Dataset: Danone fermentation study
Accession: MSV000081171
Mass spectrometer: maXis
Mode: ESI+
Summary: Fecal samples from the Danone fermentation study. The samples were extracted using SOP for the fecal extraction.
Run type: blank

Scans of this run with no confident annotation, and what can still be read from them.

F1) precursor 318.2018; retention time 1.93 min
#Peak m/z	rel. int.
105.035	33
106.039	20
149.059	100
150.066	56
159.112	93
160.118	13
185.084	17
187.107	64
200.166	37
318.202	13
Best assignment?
Tentative composition C14H28N3O5+. This scan alone may not settle the call.

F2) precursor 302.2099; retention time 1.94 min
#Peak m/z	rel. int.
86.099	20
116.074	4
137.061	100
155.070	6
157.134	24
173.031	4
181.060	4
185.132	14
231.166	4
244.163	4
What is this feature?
C14H28N3O4+; most likely C14H27N3O4 as [M+H]+. No structure assigned. This scan alone may not settle the call.
Ranked candidates for C14H27N3O4 [M+H]+: Ala-Leu-Val, CC(C)CC(NC(=O)C(C)N)C(=O)NC(C(=O)O)C(C)C, p=15%; Ala-Ile-Val, CCC(C)C(NC(=O)C(C)N)C(=O)NC(C(=O)O)C(C)C, p=8%; Ala-Val-Leu, CC(C)CC(NC(=O)C(NC(=O)C(C)N)C(C)C)C(=O)O, p=3%; none of these, p=74%
Annotated peaks: 137.061 C8H9O2+; 157.134 C8H17N2O+

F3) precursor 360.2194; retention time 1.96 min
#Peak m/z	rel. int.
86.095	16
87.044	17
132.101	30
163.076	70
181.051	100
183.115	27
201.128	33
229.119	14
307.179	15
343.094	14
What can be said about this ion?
Tentative composition C21H30NO4+.
Annotated peaks: 87.044 C4H7O2+; 163.076 C10H11O2+; 181.051 C9H9O4+; 201.128 C14H17O+; 307.179 C17H25NO4+•

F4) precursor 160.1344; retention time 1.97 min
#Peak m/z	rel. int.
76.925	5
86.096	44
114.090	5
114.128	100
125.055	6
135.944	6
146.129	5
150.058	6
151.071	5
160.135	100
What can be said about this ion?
Tentative composition C8H18NO2+. Likely class: Carboxylic acids and derivatives.
Annotated peaks: 86.096 C5H12N+; 114.128 C7H16N+; 160.135 C8H18NO2+ precursor

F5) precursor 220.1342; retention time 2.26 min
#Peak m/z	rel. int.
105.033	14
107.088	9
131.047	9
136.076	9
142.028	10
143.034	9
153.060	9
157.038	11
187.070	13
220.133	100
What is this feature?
Tentative composition C13H18NO2+.

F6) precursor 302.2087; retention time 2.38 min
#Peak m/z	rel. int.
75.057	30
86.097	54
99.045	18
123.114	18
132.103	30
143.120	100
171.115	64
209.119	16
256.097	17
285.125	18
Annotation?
Tentative composition C14H28N3O4+.
Ranked candidates for C14H27N3O4 [M+H]+: Gly-Ile-Ile, CCC(C)C(NC(=O)C(NC(=O)CN)C(C)CC)C(=O)O, p=21%; Gly-Leu-Ile, CCC(C)C(NC(=O)C(CC(C)C)NC(=O)CN)C(=O)O, p=8%; Gly-Ile-Leu, CCC(C)C(NC(=O)CN)C(=O)NC(CC(C)C)C(=O)O, p=7%; Ala-Val-Leu, CC(C)CC(NC(=O)C(NC(=O)C(C)N)C(C)C)C(=O)O, p=5%; Ala-Val-Ile, CCC(C)C(NC(=O)C(NC(=O)C(C)N)C(C)C)C(=O)O, p=4%; none of these, p=55%
Annotated peaks: 86.097 C5H12N+; 99.045 C5H7O2+; 132.103 C6H14NO2+; 143.120 C7H15N2O+; 171.115 C8H15N2O2+; 209.119 C12H17O3+

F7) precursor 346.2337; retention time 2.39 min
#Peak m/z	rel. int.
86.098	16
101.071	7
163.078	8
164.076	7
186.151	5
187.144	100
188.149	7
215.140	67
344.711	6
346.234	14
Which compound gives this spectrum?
Tentative composition C16H32N3O5+. This scan alone may not settle the call.
Ranked candidates for C16H31N3O5 [M+H]+: Thr-Ile-Ile, CCC(C)C(NC(=O)C(NC(=O)C(N)C(C)O)C(C)CC)C(=O)O, p=18%; Thr-Leu-Ile, CCC(C)C(NC(=O)C(CC(C)C)NC(=O)C(N)C(C)O)C(=O)O, p=12%; Thr-Ile-Leu, CCC(C)C(NC(=O)C(N)C(C)O)C(=O)NC(CC(C)C)C(=O)O, p=8%; Thr-Leu-Leu, CC(C)CC(NC(=O)C(CC(C)C)NC(=O)C(N)C(C)O)C(=O)O, p=7%; none of these, p=55%
Annotated peaks: 86.098 C5H12N+; 101.071 C4H9N2O+; 186.151 C10H20NO2+; 187.144 C9H19N2O2+; 215.140 C10H19N2O3+; 346.234 C16H32N3O5+ precursor

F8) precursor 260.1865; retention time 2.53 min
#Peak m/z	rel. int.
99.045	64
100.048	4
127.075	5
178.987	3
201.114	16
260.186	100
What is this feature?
Composition C13H26NO4+; not identified further. This scan alone may not settle the call.
Annotated peaks: 99.045 C5H7O2+; 127.075 C7H11O2+; 201.114 C10H17O4+; 260.186 C13H26NO4+ precursor

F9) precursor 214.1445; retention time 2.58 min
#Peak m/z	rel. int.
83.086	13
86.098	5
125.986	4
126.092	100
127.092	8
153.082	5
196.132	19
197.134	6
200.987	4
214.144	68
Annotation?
Composition C11H20NO3+; not identified further. This scan alone may not settle the call.
Annotated peaks: 83.086 C6H11+; 126.092 C7H12NO+; 214.144 C11H20NO3+ precursor

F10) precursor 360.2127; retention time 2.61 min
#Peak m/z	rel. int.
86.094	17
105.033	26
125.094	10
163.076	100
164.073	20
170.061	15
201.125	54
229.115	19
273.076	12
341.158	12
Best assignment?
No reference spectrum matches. No formula scored well.

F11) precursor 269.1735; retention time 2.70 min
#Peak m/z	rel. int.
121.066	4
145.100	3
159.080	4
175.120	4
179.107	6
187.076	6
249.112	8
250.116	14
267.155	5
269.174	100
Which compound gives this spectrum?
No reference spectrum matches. No formula scored well.

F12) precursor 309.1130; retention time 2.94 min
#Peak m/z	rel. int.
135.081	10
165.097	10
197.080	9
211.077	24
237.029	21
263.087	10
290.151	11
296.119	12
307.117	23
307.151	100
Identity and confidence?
Composition C19H17O4+; not identified further. This scan alone may not settle the call.

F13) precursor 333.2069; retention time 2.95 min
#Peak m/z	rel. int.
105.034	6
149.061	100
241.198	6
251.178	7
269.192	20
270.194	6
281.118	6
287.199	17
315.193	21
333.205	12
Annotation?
C20H29O4+; most likely C20H28O4 as [M+H]+. No structure assigned.
Annotated peaks: 105.034 C7H5O+; 149.061 C9H9O2+; 269.192 C19H25O+; 333.205 C20H29O4+ precursor

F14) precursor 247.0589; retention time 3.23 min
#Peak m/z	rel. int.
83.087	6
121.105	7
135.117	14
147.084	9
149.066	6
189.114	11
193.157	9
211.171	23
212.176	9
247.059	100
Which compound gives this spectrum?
Composition C11H12NaO5+; not identified further. Another ion of the same compound would help confirm this.

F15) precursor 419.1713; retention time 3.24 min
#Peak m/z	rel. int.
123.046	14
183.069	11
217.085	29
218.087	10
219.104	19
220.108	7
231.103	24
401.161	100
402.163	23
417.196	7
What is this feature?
Tentative composition C22H27O8+.
Annotated peaks: 123.046 C7H7O2+; 219.104 C13H15O3+; 231.103 C14H15O3+; 401.161 C22H25O7+

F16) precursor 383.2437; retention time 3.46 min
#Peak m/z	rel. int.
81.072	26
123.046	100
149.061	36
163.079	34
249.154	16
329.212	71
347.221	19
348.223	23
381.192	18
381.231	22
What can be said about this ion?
C21H35O6+; most likely C21H34O6 as [M+H]+. No structure assigned.

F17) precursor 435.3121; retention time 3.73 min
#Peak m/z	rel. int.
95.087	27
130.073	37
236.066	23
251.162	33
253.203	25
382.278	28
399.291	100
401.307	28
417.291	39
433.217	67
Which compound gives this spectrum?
Tentative composition C26H43O5+. This scan alone may not settle the call.

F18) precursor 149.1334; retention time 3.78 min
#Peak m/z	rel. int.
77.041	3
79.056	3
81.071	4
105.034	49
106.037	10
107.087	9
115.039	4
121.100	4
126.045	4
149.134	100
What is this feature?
Composition C11H17+; not identified further. May be an in-source fragment.

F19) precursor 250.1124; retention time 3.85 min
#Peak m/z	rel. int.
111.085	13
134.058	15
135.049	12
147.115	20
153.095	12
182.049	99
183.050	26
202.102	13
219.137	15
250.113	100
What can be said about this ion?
Composition C11H16N5S+; not identified further. This scan alone may not settle the call.

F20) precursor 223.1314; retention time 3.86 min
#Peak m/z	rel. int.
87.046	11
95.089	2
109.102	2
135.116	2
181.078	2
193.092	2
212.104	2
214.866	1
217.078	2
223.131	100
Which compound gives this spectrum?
Tentative composition C11H20NaO3+. Another ion of the same compound would help confirm this.

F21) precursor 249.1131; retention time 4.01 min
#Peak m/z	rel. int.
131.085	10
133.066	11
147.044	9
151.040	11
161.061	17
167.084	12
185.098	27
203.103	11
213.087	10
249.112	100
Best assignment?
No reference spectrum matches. No formula scored well. Mass differences fit CH2O2 + H2O to 185.098.

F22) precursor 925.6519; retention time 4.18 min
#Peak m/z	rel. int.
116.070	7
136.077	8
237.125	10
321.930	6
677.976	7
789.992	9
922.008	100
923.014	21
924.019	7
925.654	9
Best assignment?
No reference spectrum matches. No formula scored well. Low-mass fragments fit 136.077 C8H10NO+, 116.070 C5H10NO2+.

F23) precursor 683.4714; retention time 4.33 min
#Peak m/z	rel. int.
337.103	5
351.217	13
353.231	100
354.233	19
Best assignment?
Tentative composition C36H68NaO10+.
Annotated peaks: 353.231 C18H34NaO5+

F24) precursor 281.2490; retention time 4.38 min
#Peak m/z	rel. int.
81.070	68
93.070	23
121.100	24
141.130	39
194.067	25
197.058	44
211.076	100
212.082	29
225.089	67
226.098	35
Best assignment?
Tentative composition C18H33O2+. Much of the strong signal is not assigned to this ion.

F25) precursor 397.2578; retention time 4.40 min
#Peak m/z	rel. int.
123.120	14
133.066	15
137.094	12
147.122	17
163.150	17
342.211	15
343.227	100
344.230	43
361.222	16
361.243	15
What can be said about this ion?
Tentative composition C22H37O6+. Much of the strong signal is not assigned to this ion.

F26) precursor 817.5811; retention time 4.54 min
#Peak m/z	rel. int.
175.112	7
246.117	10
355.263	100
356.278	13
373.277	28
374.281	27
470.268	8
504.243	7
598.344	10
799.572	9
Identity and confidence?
Tentative composition C48H81O10+.
Annotated peaks: 175.112 C12H15O+; 355.263 C24H35O2+; 373.277 C24H37O3+; 799.572 C48H79O9+

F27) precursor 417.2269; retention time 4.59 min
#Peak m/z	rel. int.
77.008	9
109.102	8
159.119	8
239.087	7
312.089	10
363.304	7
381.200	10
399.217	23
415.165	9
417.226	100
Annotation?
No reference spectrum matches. No formula scored well. Mass differences fit H2O to 399.217. Low-mass fragments fit 109.102 C8H13+.

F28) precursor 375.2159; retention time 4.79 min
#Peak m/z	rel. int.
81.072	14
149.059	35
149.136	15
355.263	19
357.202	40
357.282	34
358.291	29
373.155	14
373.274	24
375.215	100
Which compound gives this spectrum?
Tentative composition C20H32NaO5+.

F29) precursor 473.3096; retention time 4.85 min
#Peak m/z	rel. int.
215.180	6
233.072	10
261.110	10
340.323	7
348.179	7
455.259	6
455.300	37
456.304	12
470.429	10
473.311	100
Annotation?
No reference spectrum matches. No formula scored well. Mass differences fit H2O to 455.300.

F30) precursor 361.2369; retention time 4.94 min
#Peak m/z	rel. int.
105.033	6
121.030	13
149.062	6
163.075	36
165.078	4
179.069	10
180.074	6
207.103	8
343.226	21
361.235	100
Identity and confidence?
Tentative composition C20H34NaO4+. This scan alone may not settle the call.

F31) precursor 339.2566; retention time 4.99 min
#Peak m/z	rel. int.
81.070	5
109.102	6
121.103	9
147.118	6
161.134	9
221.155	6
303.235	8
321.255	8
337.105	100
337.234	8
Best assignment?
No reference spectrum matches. No formula scored well. Low-mass fragments fit 161.134 C12H17+, 147.118 C11H15+, 121.103 C9H13+, 109.102 C8H13+.

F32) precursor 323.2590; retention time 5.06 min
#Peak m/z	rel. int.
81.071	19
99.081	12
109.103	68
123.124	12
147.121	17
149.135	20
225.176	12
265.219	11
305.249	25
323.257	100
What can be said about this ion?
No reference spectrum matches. Tentative formulas, best first: C20H35O3+ (score 0.91, explains 46%). The first would be C20H34O3 as [M+H]+. If C20H35O3+: assigned ions: 305.249 C20H33O2+, 265.219 C17H29O2+, 109.103 C8H13+, 99.081 C6H11O+, 81.071 C6H9+. Mass differences fit H2O to 305.249.

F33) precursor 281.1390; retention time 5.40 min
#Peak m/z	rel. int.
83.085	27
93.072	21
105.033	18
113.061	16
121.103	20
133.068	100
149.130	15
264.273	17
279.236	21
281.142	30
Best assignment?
Tentative composition C15H21O5+. Much of the strong signal is not assigned to this ion.

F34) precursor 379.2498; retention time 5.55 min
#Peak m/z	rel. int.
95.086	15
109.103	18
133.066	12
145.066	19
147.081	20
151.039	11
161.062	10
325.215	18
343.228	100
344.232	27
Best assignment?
C22H35O5+; most likely C22H34O5 as [M+H]+. No structure assigned.
Annotated peaks: 95.086 C7H11+; 133.066 C9H9O+; 145.066 C10H9O+; 147.081 C10H11O+; 151.039 C8H7O3+; 343.228 C22H31O3+
